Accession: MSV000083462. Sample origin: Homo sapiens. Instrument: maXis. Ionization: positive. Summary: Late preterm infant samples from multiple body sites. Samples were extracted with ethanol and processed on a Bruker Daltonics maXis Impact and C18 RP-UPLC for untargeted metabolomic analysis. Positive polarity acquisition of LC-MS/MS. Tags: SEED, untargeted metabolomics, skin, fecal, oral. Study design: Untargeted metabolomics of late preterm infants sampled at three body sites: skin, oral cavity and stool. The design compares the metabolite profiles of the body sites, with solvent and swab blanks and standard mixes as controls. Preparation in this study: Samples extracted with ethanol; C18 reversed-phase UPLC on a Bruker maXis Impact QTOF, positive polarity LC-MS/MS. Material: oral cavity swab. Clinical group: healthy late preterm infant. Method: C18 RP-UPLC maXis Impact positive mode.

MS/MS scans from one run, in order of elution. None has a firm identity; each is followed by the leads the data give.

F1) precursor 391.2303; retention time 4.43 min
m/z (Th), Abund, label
83.0850, 78, C6H11+
97.1000, 60, C7H13+
107.0843, 34, C8H11+
111.0804, 89, C7H11O+
125.0953, 92, C8H13O+
139.0742, 31, C8H11O2+
157.0869, 100, C8H13O3+
171.1003, 38, C9H15O3+
175.0970, 50, C8H15O4+
189.1136, 56, 
203.1276, 53, C10H19O4+
213.1119, 67, C11H17O4+
217.1446, 85, C11H21O4+
227.1269, 47, C12H19O4+
231.1230, 85, C11H19O5+
245.1365, 97, C12H21O5+
373.2201, 98, C19H33O7+ (loss of H2O)
389.1937, 37, 
ID: Ion formula probably C19H35O8+.

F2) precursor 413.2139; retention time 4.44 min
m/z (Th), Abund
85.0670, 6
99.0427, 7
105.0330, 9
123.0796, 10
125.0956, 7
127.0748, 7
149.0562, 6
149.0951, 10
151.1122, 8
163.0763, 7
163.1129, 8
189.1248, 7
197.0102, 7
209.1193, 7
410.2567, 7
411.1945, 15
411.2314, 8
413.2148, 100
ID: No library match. No confident formula. Fragments with one fitting formula: 163.1129 C11H15O+.

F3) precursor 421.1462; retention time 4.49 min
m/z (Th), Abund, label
95.0848, 2, C7H11+
109.1003, 3, C8H13+
133.1028, 4, 
135.1159, 3, C10H15+
149.0599, 3, C9H9O2+
149.0943, 2, C8H14NaO+
149.1313, 6, C11H17+
155.1086, 3, 
159.1161, 3, C12H15+
180.9895, 4, 
227.1249, 2, C10H20NaO4+
229.1442, 4, C12H21O4+
269.1747, 10, C15H25O4+
270.1791, 2, 
277.2165, 4, 
335.1818, 3, 
419.2361, 18, 
421.1465, 100, C19H26NaO9+ (precursor)
ID: Ion formula probably C19H26NaO9+. This scan alone may not settle the call. Estimated probability 0.74.

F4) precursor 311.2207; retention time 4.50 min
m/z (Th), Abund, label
91.0544, 9, C7H7+
93.0705, 7, C7H9+
95.0491, 6, C6H7O+
105.0329, 49, C7H5O+
105.0698, 10, C8H9+
107.0484, 8, C7H7O+
109.1004, 6, C8H13+
119.0847, 7, C9H11+
121.1001, 8, C9H13+
131.0841, 8, 
133.1003, 9, C10H13+
137.0964, 7, C9H13O+
149.0598, 100, C9H9O2+
149.0965, 6, C10H13O+
159.1170, 7, C12H15+
163.1137, 6, 
275.2000, 6, C18H27O2+ (loss of 2 H2O)
309.2037, 26, 
ID: Ion formula probably C18H31O4+. Estimated probability 0.82.

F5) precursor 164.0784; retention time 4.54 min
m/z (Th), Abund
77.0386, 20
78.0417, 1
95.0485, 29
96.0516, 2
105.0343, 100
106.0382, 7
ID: The ion is C10H11O2+. What was isolated is the M+1 isotope of that ion. Estimated probability 0.96.

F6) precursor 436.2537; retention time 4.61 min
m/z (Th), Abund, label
105.0338, 41, C7H5O+
111.0791, 36, 
125.0970, 63, C8H13O+
135.0808, 23, C9H11O+
157.0863, 76, C8H13O3+
171.1012, 31, C9H15O3+
175.0956, 35, C8H15O4+
189.1109, 49, C9H17O4+
213.1126, 97, C11H17O4+
227.1265, 100, C12H19O4+
231.1239, 88, C11H19O5+
245.1382, 94, C12H21O5+
335.1857, 24, C19H27O5+
383.2056, 41, C20H31O7+ (loss of 2 H2O + NH3)
401.2166, 39, C20H33O8+ (loss of H2O + NH3)
433.2172, 36, 
433.2595, 54, 
434.2559, 24, 
ID: Ion formula probably C20H38NO9+.

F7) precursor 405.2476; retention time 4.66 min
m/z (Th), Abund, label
81.0701, 9, C6H9+
83.0853, 20, C6H11+
97.1005, 48, C7H13+
107.0848, 27, C8H11+
125.0954, 100, C8H13O+
135.0792, 10, C9H11O+
143.1068, 13, C8H15O2+
153.0900, 17, C9H13O2+
171.1012, 35, C9H15O3+
189.1130, 73, C9H17O4+
217.1432, 77, C11H21O4+
227.1270, 47, C12H19O4+
228.1306, 8, 
245.1386, 79, C12H21O5+
246.1396, 10, 
277.1805, 9, C17H25O3+
369.2277, 10, C20H33O6+ (loss of 2 H2O)
387.2363, 20, C20H35O7+ (loss of H2O)
ID: Ion formula probably C20H37O8+.

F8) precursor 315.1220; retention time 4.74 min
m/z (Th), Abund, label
93.0679, 1, 
95.0856, 1, 
105.0332, 32, C7H5O+
106.0362, 3, 
107.0844, 1, 
109.1012, 3, 
121.0992, 1, 
139.1136, 1, 
149.0594, 100, C9H9O2+
150.0630, 11, 
ID: [M+H]+ of C18H18O5; best candidate, uncertain: Diethylene glycol dibenzoate, O=C(OCCOCCOC(=O)c1ccccc1)c1ccccc1. Estimated probability 0.56.
Chance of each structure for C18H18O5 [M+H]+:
- Diethylene glycol dibenzoate, O=C(OCCOCCOC(=O)c1ccccc1)c1ccccc1 0.56
- none of these 0.44

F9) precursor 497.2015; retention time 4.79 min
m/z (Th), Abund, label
117.0711, 3, 
125.0976, 3, 
133.0995, 3, 
135.0816, 2, 
153.0904, 2, 
175.1110, 7, C12H15O+
235.1335, 2, 
257.1152, 2, 
259.0936, 100, C13H16NaO4+
260.0974, 16, 
261.1094, 93, C13H18NaO4+
262.1124, 13, 
317.1364, 3, 
377.1559, 6, C18H26NaO7+
378.1644, 4, 
437.1774, 14, C20H30NaO9+ (loss of C2H4O2)
495.2975, 3, 
497.1989, 15, C22H34NaO11+ (precursor)
ID: Ion formula probably C22H34NaO11+. This scan alone may not settle the call. Estimated probability 0.75.

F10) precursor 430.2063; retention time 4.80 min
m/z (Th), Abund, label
83.0860, 6, C6H11+
97.1006, 23, C7H13+
105.0319, 5, 
107.0854, 9, C8H11+
125.0956, 63, C8H13O+
143.1068, 5, C8H15O2+
149.0598, 17, C9H9O2+
153.0912, 9, C9H13O2+
171.1015, 31, C9H15O3+
175.1112, 5, C12H15O+
189.1130, 54, C9H17O4+
227.1274, 100, C12H19O4+
228.1323, 8, 
235.1333, 10, C14H19O3+
245.1383, 100, C12H21O5+
246.1388, 7, 
397.2196, 13, 
415.2307, 15, 
ID: Ion C20H32NO9+, likely [M+NH4]+ of C20H28O9; structure open. Class: Benzene and substituted derivatives. This scan alone may not settle the call. Estimated probability 0.88.

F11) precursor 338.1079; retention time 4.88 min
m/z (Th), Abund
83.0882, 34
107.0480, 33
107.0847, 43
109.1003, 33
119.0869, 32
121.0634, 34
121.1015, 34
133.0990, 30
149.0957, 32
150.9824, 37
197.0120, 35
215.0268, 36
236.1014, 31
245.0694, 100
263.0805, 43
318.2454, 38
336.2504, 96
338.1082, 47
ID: Ion formula probably C18H18NaO5+. What was isolated is the M+1 isotope of that ion.

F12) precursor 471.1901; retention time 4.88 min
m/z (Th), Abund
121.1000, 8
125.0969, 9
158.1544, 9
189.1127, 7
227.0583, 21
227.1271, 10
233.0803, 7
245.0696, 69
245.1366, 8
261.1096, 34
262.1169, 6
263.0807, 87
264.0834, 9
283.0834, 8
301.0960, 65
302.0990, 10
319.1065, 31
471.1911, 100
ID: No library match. Ranked ion formulas (unconfirmed): C21H32N2O8P+ (score 0.25, explains 97%). Fragments with one fitting formula: 125.0969 C8H13O+.

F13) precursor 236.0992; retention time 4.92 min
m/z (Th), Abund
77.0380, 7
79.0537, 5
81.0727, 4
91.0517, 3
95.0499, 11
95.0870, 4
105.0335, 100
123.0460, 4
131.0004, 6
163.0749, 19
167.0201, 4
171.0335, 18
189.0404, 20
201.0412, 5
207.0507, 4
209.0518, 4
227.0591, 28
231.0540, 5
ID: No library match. No confident formula. Fragments with one fitting formula: 79.0537 C6H7+.

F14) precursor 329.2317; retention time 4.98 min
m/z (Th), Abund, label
93.0698, 5, C7H9+
95.0852, 8, C7H11+
105.0330, 29, C7H5O+
109.1011, 8, C8H13+
119.0855, 6, C9H11+
121.1022, 5, C9H13+
123.0800, 6, C8H11O+
125.0956, 6, C8H13O+
139.1123, 11, C9H15O+
141.0914, 5, C8H13O2+
147.1174, 6, C11H15+
149.0596, 100, C9H9O2+
149.0951, 5, C10H13O+
155.1052, 5, 
157.1223, 7, C9H17O2+
193.1217, 14, 
211.1328, 19, C12H19O3+
293.2131, 16, C18H29O3+ (loss of 2 H2O)
ID: A weak lead: FA 18:2;O3, C18H32O5, [M+H]+. Estimated probability 0.58.

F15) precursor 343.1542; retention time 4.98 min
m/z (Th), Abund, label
95.0853, 5, C7H11+
105.0331, 93, C7H5O+
106.0364, 6, 
107.0843, 6, C8H11+
109.0641, 4, C7H9O+
109.1014, 7, C8H13+
125.0955, 10, C8H13O+
133.1004, 4, C10H13+
135.0431, 4, C8H7O2+
137.0950, 4, C9H13O+
149.0599, 7, C9H9O2+
156.0805, 6, 
163.0758, 100, C10H11O2+
163.1127, 6, C11H15O+
164.0782, 13, 
193.1219, 5, C12H17O2+
211.1327, 8, C12H19O3+
293.2135, 6, 
ID: [M+H]+ of C20H22O5; best candidate, uncertain: Di(propylene glycol) dibenzoate, CC(COCC(C)OC(=O)c1ccccc1)OC(=O)c1ccccc1. Class: Benzene and substituted derivatives. Estimated probability 0.55.
Chance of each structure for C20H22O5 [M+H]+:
- Di(propylene glycol) dibenzoate, CC(COCC(C)OC(=O)c1ccccc1)OC(=O)c1ccccc1 0.55
- 2-(2-benzoyloxypropoxy)propyl benzoate, CC(COC(=O)c1ccccc1)OCC(C)OC(=O)c1ccccc1 0.11
- 3-(3-benzoyloxypropoxy)propyl benzoate, O=C(OCCCOCCCOC(=O)c1ccccc1)c1ccccc1 0.10
- 2-(1-benzoyloxypropan-2-yloxy)propyl benzoate, CC(COC(=O)c1ccccc1)OC(C)COC(=O)c1ccccc1 0.09
- none of these 0.15

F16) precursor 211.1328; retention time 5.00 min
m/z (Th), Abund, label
77.0389, 5, C6H5+
79.0546, 7, C6H7+
81.0334, 10, C5H5O+
81.0696, 8, C6H9+
83.0480, 6, C5H7O+
91.0538, 5, C7H7+
93.0715, 3, 
95.0486, 18, C6H7O+
95.0849, 3, 
105.0337, 100, C7H5O+
105.0700, 5, C8H9+
106.0377, 6, 
119.0845, 3, 
121.1026, 3, 
131.0851, 5, C10H11+ (loss of C2H8O3)
133.1006, 3, 
149.0601, 46, C9H9O2+ (loss of C3H10O)
150.0605, 3, 
ID: Ion C12H19O3+, likely [M+H]+ of C12H18O3; structure open. Estimated probability 0.85.

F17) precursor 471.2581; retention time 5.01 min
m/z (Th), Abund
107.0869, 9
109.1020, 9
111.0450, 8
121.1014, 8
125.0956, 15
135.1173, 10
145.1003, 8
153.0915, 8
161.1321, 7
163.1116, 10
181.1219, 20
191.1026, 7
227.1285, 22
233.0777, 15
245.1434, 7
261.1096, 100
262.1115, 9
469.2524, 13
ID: Ion formula probably C24H39O9+. The call may need more than this one scan. Much of the strong signal is not assigned to this ion.

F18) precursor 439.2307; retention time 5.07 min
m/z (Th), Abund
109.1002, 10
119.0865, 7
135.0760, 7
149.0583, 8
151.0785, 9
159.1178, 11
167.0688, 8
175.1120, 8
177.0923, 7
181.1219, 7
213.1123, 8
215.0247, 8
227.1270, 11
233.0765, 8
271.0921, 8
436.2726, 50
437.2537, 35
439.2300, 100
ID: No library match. No confident formula. Fragments with one fitting formula: 159.1178 C12H15+, 119.0865 C9H11+.

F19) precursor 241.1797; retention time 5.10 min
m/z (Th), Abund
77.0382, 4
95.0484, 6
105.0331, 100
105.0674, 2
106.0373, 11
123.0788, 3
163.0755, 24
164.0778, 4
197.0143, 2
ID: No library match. Ranked ion formulas (unconfirmed): C14H25O3+ (score 0.60, explains 49%). Assuming C14H25O3+: fragment formulas: 105.0331 C7H5O+, 95.0484 C6H7O+.

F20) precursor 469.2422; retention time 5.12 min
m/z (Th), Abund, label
105.0326, 5, C7H5O+
107.0861, 5, C8H11+
109.1012, 6, C8H13+
125.0950, 14, C8H13O+
129.0532, 9, C4H10NaO3+
215.0208, 6, 
227.1296, 14, 
233.0800, 30, 
261.1083, 39, C13H18NaO4+
262.1077, 5, 
277.0697, 13, 
347.1140, 8, 
381.0932, 11, 
382.0941, 5, 
466.2850, 6, 
467.2298, 9, 
467.2653, 16, 
469.2396, 100, C22H38NaO9+ (precursor)
ID: Ion formula probably C22H38NaO9+.

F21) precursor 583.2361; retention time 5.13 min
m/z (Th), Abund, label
143.0850, 23, C11H11+
159.1160, 11, C12H15+
201.1268, 26, C14H17O+
261.1097, 12, C13H18NaO4+
267.1553, 33, C13H24NaO4+
283.1265, 12, 
309.2011, 15, C16H30NaO4+
387.2046, 15, 
403.1727, 21, C20H28NaO7+
463.1913, 45, C22H32NaO9+
464.1974, 12, 
523.2150, 70, C24H36NaO11+ (loss of C2H4O2)
524.2195, 19, 
558.0168, 19, 
580.3499, 22, 
581.2546, 18, 
581.3239, 27, 
583.2349, 100, C26H40NaO13+ (precursor)
ID: Ion formula probably C26H40NaO13+. This scan alone may not settle the call. Estimated probability 0.76.

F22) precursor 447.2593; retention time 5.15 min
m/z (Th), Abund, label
97.1008, 15, C7H13+
105.0333, 22, C7H5O+
121.0996, 13, 
125.0962, 18, C8H13O+
139.1116, 28, C9H15O+
149.0229, 31, C8H5O3+
149.0592, 100, C9H9O2+
189.1124, 21, C9H17O4+
203.1272, 27, C10H19O4+
227.1281, 35, C12H19O4+
241.1430, 39, C13H21O4+
245.1396, 26, C12H21O5+
259.1523, 20, C13H23O5+
337.0231, 18, 
393.0814, 13, 
411.2383, 16, C22H35O7+ (loss of 2 H2O)
429.2475, 13, C22H37O8+ (loss of H2O)
445.2357, 11, 
ID: Ion formula probably C22H39O9+.

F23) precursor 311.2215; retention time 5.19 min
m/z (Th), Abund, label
81.0701, 7, C6H9+
91.0534, 8, C7H7+
93.0705, 7, C7H9+
105.0333, 54, C7H5O+
105.0689, 8, C8H9+
107.0866, 7, C8H11+
109.1000, 11, C8H13+
121.1011, 9, C9H13+
125.0956, 7, C8H13O+
133.0986, 7, 
147.1170, 7, C11H15+
149.0597, 100, C9H9O2+
163.1113, 7, C11H15O+
165.0910, 7, C10H13O2+
177.1268, 7, C12H17O+
237.1033, 8, 
275.2003, 7, C18H27O2+ (loss of 2 H2O)
309.2047, 10, 
ID: Ion C18H31O4+, likely [M+H]+ of C18H30O4; structure open. Estimated probability 0.74.
Chance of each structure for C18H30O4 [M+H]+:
- Sterebin A, CC(=O)C=CC1C(C)(O)C(O)C(O)C2C(C)(C)CCCC21C 0.26
- none of these 0.74

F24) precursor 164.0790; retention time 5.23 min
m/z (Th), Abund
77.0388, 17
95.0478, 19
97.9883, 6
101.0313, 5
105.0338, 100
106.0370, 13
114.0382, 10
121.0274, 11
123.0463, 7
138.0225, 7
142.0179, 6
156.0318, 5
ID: Ion formula probably C10H11O2+. What was isolated is the M+1 isotope of that ion. Estimated probability 0.86.

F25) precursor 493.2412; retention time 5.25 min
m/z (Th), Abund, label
105.0351, 8, 
107.0861, 8, C8H11+
109.0989, 5, 
125.0966, 8, C8H13O+
133.1008, 6, C10H13+
149.0607, 6, C9H9O2+
153.0932, 8, 
227.1278, 12, C12H19O4+
245.1369, 7, 
249.1100, 43, C12H18NaO4+
250.1122, 5, 
291.1234, 6, C16H19O5+
305.1368, 28, 
306.1432, 10, C15H23NaO5+•
490.2731, 6, 
491.2560, 25, 
491.3003, 21, 
493.2412, 100, C24H38NaO9+ (precursor)
ID: Ion C24H38NaO9+, likely [M+Na]+ of C24H38O9; structure open. This scan alone may not settle the call. Estimated probability 0.79.
